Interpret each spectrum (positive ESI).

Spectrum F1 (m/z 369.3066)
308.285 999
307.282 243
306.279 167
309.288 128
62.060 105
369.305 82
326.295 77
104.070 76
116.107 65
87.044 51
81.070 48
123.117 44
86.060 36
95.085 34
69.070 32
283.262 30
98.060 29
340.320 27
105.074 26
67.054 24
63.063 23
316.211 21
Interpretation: Small ions: 116.107 C6H14NO+, 104.070 C4H10NO2+, 87.044 C4H7O2+, 62.060 C2H8NO+. tR 469 s.

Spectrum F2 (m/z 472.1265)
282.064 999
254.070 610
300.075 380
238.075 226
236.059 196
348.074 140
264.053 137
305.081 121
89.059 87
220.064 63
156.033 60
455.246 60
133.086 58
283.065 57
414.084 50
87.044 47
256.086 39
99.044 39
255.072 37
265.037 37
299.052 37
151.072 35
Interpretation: Small ions: 133.086 C6H13O3+, 89.059 C4H9O2+. tR 169 s.

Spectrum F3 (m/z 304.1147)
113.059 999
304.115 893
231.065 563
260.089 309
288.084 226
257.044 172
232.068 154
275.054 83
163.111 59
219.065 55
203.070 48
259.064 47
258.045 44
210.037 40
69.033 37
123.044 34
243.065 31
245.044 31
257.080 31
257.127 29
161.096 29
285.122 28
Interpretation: C14H19NNaO5+; most likely C14H19NO5 as [M+Na]+. No structure assigned. tR 232 s.
Assigned peaks: 113.059: C6H9O2+; 163.111: C11H15O+; 203.070: C12H11O3+; 210.037: C7H9NNaO5+ (C7H10 lost); 219.065: C12H11O4+ (C2H8NNaO lost); 231.065: C13H11O4+ (CH8NNaO lost); 260.089: C12H15NNaO4+ (C2H4O lost); 288.084: C13H15NNaO5+ (CH4 lost); 304.115: precursor
Structure candidates for C14H19NO5 [M+Na]+, most likely first: Sanfetrinem, COC1CCCC2C1=C(C(=O)O)N1C(=O)C(C(C)O)C21, p=14%; other, p=86%

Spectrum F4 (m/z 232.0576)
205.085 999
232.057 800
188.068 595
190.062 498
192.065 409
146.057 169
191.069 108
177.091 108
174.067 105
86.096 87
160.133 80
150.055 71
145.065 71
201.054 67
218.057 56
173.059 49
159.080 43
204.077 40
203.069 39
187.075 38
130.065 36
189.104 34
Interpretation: The ion is C10H11NNaO4+. Another ion of the same compound would help confirm this. tR 179 s.

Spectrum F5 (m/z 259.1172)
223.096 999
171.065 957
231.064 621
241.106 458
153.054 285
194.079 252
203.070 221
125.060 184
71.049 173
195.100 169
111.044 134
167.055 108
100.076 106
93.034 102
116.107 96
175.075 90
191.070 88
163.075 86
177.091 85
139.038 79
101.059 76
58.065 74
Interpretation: Best ion formula, uncertain: C12H19O6+. tR 40 s.
Assigned peaks: 71.049: C4H7O+; 93.034: C6H5O+; 101.059: C5H9O2+; 111.044: C6H7O2+; 125.060: C7H9O2+; 139.038: C7H7O3+; 153.054: C8H9O3+; 163.075: C10H11O2+ (C2H8O4 lost); 167.055: C5H11O6+ (C7H8 lost); 171.065: C8H11O4+ (C4H8O2 lost); 175.075: C11H11O2+ (CH8O4 lost); 177.091: C11H13O2+ (CH6O4 lost); 191.070: C11H11O3+ (CH8O3 lost); 195.100: C11H15O3+ (CH2O2 + H2O lost); 223.096: C12H15O4+ (2 H2O lost); 241.106: C12H17O5+ (H2O lost)

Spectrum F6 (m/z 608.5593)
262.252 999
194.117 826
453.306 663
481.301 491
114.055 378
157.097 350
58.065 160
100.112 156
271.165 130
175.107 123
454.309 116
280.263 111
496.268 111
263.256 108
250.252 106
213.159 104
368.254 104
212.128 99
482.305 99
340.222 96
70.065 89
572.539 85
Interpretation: C38H74NO4+; most likely C38H73NO4 as [M+H]+. No structure assigned. tR 691 s.
Assigned peaks: 58.065: C3H8N+; 70.065: C4H8N+; 100.112: C6H14N+; 114.055: C5H8NO2+; 194.117: C11H16NO2+; 212.128: C11H18NO3+; 250.252: C17H32N+; 262.252: C18H32N+; 280.263: C18H34NO+; 572.539: C38H70NO2+ (2 H2O lost)

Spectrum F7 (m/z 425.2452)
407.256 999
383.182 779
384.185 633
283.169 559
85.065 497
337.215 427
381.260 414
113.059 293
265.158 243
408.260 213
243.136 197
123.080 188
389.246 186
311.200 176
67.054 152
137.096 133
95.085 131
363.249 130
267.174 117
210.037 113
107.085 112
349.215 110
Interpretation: Small ions: 137.096 C9H13O+, 123.080 C8H11O+, 113.059 C6H9O2+, 107.085 C8H11+, 95.085 C7H11+, 85.065 C5H9O+, 67.054 C5H7+. tR 280 s.

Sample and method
Sample origin: Alternaria
MS platform: Q Exactive
Method: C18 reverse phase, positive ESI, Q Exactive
Material: fungal culture extract
Extract: ethyl acetate
Time: 3 weeks
Data set: Chemical and Genetic Fungal Diversity
